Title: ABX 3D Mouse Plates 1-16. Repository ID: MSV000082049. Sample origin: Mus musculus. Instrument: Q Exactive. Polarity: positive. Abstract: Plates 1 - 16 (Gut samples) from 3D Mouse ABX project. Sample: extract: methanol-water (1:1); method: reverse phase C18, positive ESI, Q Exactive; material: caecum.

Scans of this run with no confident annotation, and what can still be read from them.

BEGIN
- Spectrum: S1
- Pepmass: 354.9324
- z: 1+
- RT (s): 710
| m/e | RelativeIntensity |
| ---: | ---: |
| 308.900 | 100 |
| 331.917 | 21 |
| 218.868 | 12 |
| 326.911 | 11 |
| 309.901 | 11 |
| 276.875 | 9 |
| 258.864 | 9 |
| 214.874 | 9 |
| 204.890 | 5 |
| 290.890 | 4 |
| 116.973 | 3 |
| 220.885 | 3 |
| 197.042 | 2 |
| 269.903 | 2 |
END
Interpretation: Reads as inorganic or metal-containing ion. (p = 0.80)

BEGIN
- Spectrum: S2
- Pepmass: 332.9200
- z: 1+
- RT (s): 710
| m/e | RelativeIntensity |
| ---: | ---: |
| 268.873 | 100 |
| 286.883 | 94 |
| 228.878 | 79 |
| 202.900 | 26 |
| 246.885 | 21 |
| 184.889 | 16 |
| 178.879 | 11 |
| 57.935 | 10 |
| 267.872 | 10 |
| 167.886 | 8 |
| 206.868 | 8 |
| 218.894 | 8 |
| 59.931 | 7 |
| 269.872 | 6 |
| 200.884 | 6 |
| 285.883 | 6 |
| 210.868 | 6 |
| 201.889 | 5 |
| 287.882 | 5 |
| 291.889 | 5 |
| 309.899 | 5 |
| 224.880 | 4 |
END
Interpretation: Reads as inorganic or metal-containing ion. (p = 0.80)

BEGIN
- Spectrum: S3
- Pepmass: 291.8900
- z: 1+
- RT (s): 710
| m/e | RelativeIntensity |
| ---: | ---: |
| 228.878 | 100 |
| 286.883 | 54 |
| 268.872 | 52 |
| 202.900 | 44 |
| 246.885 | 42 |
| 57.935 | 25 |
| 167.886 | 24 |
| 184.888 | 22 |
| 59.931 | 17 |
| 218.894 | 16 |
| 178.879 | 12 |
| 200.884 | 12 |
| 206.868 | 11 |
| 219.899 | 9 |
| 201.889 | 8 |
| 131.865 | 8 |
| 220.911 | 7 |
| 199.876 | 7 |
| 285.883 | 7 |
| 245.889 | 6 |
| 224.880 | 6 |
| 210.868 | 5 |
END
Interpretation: Reads as inorganic or metal-containing ion. (p = 0.80)

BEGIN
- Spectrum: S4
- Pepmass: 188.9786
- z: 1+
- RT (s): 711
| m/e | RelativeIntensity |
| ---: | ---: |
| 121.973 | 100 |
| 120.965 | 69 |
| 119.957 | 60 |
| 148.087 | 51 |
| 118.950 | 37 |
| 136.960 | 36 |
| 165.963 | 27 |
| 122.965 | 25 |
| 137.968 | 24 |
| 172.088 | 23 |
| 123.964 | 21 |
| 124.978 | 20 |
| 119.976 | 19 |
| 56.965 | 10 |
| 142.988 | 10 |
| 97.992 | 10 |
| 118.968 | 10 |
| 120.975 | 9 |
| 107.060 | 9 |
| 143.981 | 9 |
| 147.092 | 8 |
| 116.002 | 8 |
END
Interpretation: Reads as inorganic or metal-containing ion. (p = 0.80)

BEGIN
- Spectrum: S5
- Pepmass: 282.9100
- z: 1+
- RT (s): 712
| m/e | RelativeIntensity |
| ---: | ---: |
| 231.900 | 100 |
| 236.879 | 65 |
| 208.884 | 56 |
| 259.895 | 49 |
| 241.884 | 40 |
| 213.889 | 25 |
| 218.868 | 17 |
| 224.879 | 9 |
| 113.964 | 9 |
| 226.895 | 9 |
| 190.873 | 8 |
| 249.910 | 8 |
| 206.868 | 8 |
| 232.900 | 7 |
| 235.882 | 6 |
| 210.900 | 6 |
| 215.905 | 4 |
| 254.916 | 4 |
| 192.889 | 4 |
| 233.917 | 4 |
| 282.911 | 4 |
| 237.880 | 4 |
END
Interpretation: Reads as inorganic or metal-containing ion. (p = 0.80)

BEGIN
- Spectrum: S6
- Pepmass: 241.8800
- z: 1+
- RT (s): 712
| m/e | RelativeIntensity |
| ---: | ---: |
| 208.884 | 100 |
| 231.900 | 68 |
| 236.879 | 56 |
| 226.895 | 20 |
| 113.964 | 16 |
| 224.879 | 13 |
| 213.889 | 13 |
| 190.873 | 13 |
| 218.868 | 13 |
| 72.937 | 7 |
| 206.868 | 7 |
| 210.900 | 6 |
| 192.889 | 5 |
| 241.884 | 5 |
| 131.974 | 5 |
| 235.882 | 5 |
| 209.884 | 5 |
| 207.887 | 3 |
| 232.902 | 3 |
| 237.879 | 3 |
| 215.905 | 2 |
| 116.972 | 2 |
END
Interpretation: Reads as inorganic or metal-containing ion. (p = 0.80)

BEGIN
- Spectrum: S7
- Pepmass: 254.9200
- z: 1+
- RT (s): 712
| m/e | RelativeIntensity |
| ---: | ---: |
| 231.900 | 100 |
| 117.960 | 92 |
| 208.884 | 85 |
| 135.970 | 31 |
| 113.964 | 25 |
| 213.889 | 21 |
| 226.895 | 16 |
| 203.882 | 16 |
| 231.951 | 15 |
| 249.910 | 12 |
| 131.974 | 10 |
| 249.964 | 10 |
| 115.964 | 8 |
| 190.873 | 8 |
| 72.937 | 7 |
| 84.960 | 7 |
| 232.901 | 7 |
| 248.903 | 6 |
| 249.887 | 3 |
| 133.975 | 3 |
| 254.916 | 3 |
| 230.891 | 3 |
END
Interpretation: Reads as inorganic or metal-containing ion. (p = 0.80)

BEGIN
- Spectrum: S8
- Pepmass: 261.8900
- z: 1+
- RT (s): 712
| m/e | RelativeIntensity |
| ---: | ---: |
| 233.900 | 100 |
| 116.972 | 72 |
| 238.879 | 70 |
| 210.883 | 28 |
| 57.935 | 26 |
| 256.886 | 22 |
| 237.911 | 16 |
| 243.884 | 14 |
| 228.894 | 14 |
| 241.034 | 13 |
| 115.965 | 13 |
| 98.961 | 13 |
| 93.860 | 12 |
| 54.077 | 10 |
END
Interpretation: Reads as inorganic or metal-containing ion. (p = 0.80)
